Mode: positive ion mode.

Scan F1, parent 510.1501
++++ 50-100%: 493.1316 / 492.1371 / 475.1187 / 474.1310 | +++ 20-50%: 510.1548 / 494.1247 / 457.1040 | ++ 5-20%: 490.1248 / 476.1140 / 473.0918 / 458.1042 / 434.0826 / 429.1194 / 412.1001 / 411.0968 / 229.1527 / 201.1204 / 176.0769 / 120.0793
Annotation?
Precursor loses H2O to 492.1371. Low-mass fragments fit 120.0793 C8H10N+. Formula: undetermined. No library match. RT 203 s.

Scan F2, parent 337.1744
++++ 50-100%: 164.0691 [C9H10NO2+] | +++ 20-50%: 182.0799 [C9H12NO3+] / 136.0742 [C8H10NO+] | ++ 5-20%: 322.1228 / 165.0742 / 124.0724 | + 0-5%: 137.0774
Identity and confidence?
Best ion formula, uncertain: C17H25N2O5+. (p = 0.54). RT 208 s.

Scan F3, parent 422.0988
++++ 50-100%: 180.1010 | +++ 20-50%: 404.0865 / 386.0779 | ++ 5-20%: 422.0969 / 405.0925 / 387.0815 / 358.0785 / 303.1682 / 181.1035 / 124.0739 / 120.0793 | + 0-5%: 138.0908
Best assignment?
Precursor loses H2O to 404.0865. Low-mass fragments fit 120.0793 C8H10N+. Formula candidates: C19H21FN3O3S2+, score 0.21. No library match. RT 211 s.

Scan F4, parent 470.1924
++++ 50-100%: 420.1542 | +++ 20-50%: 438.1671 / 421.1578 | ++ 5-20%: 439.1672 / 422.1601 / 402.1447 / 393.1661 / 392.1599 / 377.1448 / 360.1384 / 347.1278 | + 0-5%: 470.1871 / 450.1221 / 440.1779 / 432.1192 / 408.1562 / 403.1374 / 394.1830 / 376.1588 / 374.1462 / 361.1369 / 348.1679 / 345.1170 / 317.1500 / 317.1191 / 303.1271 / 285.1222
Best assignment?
Likely metal adduct ion. (p = 0.52). RT 216 s.

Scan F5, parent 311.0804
++++ 50-100%: 156.0756 [C6H10N3O2+] | +++ 20-50%: 156.0103 [C6H6NO2S+] / 108.0432 [C6H6NO+] | ++ 5-20%: 311.0806 [precursor] / 245.1030 / 230.0791 / 218.0221 [C6H8N3O4S+ (C6H7N lost)] / 173.0571 / 157.0782 / 155.0674 / 154.0598 [C6H8N3O2+] / 141.0517 / 92.0483 [C6H6N+] | + 0-5%: 157.0473 / 127.0490 / 109.0465
What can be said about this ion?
Likely Sulfadimethoxine, COc1cc(NS(=O)(=O)c2ccc(N)cc2)nc(OC)n1 (C12H14N4O4S, [M+H]+). Class: Benzene and substituted derivatives. (p = 0.79). RT 230 s.
Ranked candidates for C12H14N4O4S [M+H]+: 79% Sulfadimethoxine, COc1cc(NS(=O)(=O)c2ccc(N)cc2)nc(OC)n1 | 9% sulphamoprine, COc1cc(OC)nc(NS(=O)(=O)c2ccc(N)cc2)n1 | 5% Sulfadoxine, COc1ncnc(NS(=O)(=O)c2ccc(N)cc2)c1OC | 7% none of these

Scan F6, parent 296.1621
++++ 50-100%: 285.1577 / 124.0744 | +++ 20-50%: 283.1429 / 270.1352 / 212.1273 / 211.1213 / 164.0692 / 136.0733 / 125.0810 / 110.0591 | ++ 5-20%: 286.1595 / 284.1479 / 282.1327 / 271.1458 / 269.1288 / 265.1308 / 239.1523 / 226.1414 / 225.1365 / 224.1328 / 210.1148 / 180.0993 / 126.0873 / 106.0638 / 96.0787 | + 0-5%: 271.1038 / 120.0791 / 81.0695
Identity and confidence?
Low-mass fragments fit 125.0810 C5H9N4+, 110.0591 C6H8NO+, 106.0638 C7H8N+. Formula: undetermined. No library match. RT 248 s.

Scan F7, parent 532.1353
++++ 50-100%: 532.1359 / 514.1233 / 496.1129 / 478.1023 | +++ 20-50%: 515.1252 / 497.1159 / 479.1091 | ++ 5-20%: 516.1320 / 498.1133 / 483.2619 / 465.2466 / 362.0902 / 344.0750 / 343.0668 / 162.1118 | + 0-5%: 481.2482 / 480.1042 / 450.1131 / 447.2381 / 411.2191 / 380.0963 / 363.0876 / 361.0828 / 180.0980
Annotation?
Precursor loses 3 H2O to 478.1023. Low-mass fragments fit 162.1118 C7H16NO3+. Formula candidates: C22H27N3NaO9S+, score 0.25. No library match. RT 251 s.

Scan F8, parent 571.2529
++++ 50-100%: 317.1128 [C19H15N3O2+•] | +++ 20-50%: 299.1036 [C21H15O2+] / 130.0642 [C9H8N+] | ++ 5-20%: 318.1187 / 300.1067 | + 0-5%: 554.1193 / 442.1994 / 319.1193 / 305.1159 [C20H17O3+] / 281.0943 / 138.0889
What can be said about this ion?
C32H35N4O6+; most likely C32H34N4O6 as [M+H]+. No structure assigned. (p = 0.81). RT 252 s.

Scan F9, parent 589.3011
++++ 50-100%: 465.2238 [C28H33O6+] / 464.2180 [C31H30NO3+] | +++ 20-50%: 589.3010 [precursor] / 466.2294 / 421.2364 | ++ 5-20%: 511.2076 / 493.1946 / 467.2371 / 463.2082 [C28H31O6+] / 462.2006 / 447.2112 / 431.2484 [C24H35N2O5+] / 413.2359 [C19H33N4O6+] / 407.2153 / 406.2119 / 405.2034 [C26H29O4+] / 392.1967 [C28H26NO+] / 349.2083 / 348.2070 [C24H28O2+•] / 346.1912 [C24H26O2+•] / 343.1666 [C24H23O2+] / 333.1814 [C23H25O2+] / 299.1381 | + 0-5%: 529.2142 / 422.2389 / 393.2010 / 347.1957 / 344.1715
Annotation?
C33H41N4O6+; most likely C33H40N4O6 as [M+H]+. No structure assigned. (p = 0.86). RT 276 s.
Ranked candidates for C33H40N4O6 [M+H]+: 13% CC=C1C(=CC2=NC(=Cc3[nH]c(CC4NC(=O)C(CC)=C4C)c(C)c3CCC(=O)O)C(CCC(=O)O)=C2C)NC(=O)C1C (in silico) | 87% none of these

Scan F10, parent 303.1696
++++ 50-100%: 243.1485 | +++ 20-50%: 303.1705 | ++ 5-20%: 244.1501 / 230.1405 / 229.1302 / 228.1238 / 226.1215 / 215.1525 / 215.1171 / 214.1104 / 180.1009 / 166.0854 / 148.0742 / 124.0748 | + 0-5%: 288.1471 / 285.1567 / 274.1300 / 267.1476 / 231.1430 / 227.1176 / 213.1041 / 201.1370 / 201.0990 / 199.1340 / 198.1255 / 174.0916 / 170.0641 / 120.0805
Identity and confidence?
Composition C17H23N2O3+; not identified further. RT 285 s.

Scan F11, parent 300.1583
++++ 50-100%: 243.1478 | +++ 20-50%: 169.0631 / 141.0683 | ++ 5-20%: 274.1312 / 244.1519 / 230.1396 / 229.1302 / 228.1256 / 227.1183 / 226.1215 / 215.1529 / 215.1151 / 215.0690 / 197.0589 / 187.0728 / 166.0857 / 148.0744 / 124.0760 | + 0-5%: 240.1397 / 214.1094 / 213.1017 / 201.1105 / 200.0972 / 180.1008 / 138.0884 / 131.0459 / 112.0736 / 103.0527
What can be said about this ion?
Best ion formula, uncertain: C18H22NO3+. Some main peaks are unassigned, so the spectrum may be mixed. RT 286 s.

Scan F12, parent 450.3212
++++ 50-100%: 414.2982 [C26H40NO3+ (2 H2O lost)] / 339.2678 / 321.2570 / 201.1624 [C15H21+] | +++ 20-50%: 415.3026 / 340.2695 / 322.2587 / 215.1781 [C16H23+] / 177.1247 / 175.1465 [C13H19+] / 161.1312 [C12H17+] / 159.1154 [C12H15+] / 158.0800 [C7H12NO3+] / 149.1310 [C11H17+] / 147.1152 [C11H15+] / 145.0998 [C11H13+] / 133.0993 [C10H13+] / 107.0853 [C8H11+] | ++ 5-20%: 239.1787 / 229.1567 [C16H21O+] / 213.1618 [C16H21+] / 211.1470 [C16H19+] / 187.1456 [C14H19+] / 180.1013 [C10H14NO2+] / 173.1319 [C13H17+] / 135.1167 / 119.0842 [C9H11+] / 109.0995 [C8H13+]
Annotation?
Composition C26H44NO5+; not identified further. (p = 1.00). RT 287 s.

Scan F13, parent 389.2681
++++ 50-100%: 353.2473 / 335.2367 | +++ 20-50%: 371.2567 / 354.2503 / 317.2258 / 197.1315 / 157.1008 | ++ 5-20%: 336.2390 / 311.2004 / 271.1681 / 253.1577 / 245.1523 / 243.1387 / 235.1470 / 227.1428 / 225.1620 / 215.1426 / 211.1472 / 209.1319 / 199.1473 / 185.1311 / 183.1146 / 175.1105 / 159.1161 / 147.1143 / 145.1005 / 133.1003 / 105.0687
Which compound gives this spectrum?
Composition C24H37O4+; not identified further. This scan alone may not settle the call. RT 291 s.

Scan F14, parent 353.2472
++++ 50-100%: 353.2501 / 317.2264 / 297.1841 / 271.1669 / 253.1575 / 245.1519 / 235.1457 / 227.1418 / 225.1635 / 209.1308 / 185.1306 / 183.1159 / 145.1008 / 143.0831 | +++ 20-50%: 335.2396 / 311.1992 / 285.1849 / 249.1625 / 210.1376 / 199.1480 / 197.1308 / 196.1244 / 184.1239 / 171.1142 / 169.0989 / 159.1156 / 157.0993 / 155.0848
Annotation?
Precursor loses C3H6 to 311.1992. Low-mass fragments fit 169.0989 C13H13+, 159.1156 C12H15+, 157.0993 C12H13+, 155.0848 C12H11+. Formula: undetermined. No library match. RT 291 s.

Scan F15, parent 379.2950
++++ 50-100%: 361.2859 / 344.2573 [C22H34NO2+ (H2O + NH3 lost)] / 147.0797 [C10H11O+] | +++ 20-50%: 273.1848 / 245.1901 / 227.1778 / 203.1047 [C13H15O2+] / 175.1107 [C12H15O+] / 175.0728 / 163.0748 [C10H11O2+] / 161.0947 [C11H13O+] / 151.0745 [C9H11O2+] / 135.0782 | ++ 5-20%: 379.2979 / 362.2853 / 345.2627 / 290.2083 [C18H28NO2+ (C4H11NO lost)] / 255.1738 / 206.1165 [C12H16NO2+] / 199.1091 [C14H15O+] / 194.1169 [C11H16NO2+] / 189.0885 [C12H13O2+] / 185.0946 [C13H13O+] / 171.1146 [C13H15+] / 165.0898 [C10H13O2+] / 157.0999 [C12H13+] / 129.0695 [C10H9+] / 81.0693 [C6H9+]
Which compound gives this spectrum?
C22H39N2O3+; most likely C22H38N2O3 as [M+H]+. No structure assigned. (p = 0.87). RT 293 s.

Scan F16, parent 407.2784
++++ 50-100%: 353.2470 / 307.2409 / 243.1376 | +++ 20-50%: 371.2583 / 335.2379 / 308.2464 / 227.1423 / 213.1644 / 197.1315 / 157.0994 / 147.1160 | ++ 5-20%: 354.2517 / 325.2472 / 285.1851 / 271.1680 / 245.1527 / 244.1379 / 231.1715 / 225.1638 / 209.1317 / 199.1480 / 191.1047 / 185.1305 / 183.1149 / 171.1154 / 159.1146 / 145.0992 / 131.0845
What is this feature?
[M+H]+ of C24H38O5; best candidate, uncertain: 3-alpha-7-beta-12-keto, CC(CCC(=O)O)C1CCC2C3C(O)CC4CC(O)CCC4(C)C3CC(=O)C12C. RT 294 s.

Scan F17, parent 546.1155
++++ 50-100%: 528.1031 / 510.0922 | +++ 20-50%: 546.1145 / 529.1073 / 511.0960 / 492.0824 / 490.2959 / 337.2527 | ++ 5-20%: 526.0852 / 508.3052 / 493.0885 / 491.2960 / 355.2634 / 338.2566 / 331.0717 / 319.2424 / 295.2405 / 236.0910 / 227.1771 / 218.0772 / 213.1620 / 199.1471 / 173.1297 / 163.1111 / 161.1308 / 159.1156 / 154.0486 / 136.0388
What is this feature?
C27H20N3O10+; most likely C27H19N3O10 as [M+H]+. No structure assigned. RT 299 s.

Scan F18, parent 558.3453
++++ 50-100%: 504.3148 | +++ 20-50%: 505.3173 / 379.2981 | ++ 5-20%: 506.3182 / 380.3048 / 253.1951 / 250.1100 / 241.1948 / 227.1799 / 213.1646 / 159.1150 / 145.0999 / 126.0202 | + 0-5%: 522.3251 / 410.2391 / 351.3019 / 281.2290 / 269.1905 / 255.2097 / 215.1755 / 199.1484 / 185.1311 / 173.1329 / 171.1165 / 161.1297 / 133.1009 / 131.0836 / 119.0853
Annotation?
C29H52NO7S+; most likely C29H51NO7S as [M+H]+. No structure assigned. RT 300 s.

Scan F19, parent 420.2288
++++ 50-100%: 295.1432 [C18H19N2O2+] | ++ 5-20%: 296.1480 / 180.1021 / 166.0849 [C9H12NO2+] / 130.0639 [C9H8N+] | + 0-5%: 385.0823 / 297.1496 / 280.1193 / 167.0897
What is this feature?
Best ion formula, uncertain: C25H30N3O3+. (p = 0.61). RT 302 s.

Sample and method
Source: Homo sapiens
MS platform: impact
Study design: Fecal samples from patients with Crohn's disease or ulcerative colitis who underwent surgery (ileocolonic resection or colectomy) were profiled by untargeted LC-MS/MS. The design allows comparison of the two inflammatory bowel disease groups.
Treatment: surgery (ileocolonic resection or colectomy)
Material: feces
Clinical group: Crohn's disease
Title: SEED Grants - IBD Fecal
Keywords: GNPS, IBD, Fecal, Metabolomics
